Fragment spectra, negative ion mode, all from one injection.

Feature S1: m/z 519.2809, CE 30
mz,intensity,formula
59.0139,100,C2H3O2-
197.8347,40,
97.0656,34,C6H9O-
239.0662,28,
99.0452,27,C5H7O2-
93.0499,23,
Identity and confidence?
Tentative composition C25H43O11-. This ion alone may not settle the call. Confidence 0.51. The spectrum may be mixed. Retention time: 390 s.

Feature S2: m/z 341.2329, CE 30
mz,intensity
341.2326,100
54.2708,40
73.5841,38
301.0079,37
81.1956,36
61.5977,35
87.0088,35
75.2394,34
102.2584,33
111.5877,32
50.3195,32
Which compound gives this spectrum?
Tentative composition C19H33O5-. This scan alone may not settle the call. Much of the strong signal is not assigned to this ion. The spectrum may be mixed. Retention time: 391 s.

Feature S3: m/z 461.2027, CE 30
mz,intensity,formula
59.0137,100,C2H3O2-
113.0610,29,C6H9O2-
99.0451,18,C5H7O2-
207.1033,15,C12H15O3-
271.0843,13,
196.1302,13,
249.9319,12,
Annotation?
Tentative composition C21H33O11-. Confidence 0.66. The spectrum may be mixed. Retention time: 391 s.

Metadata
Source: Caenorhabditis elegans
MS platform: Thermo Orbitrap ID-X Tribrid
Preparation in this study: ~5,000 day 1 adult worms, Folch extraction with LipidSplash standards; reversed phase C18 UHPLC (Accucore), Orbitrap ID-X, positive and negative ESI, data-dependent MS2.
Medium: NGM plates with OP50, 51 mM NaCl
Material: whole worms (day 1 adults)
Method: negative mode lipidomics, C18
Time: day 1 adult
Genotype: wild type
Project: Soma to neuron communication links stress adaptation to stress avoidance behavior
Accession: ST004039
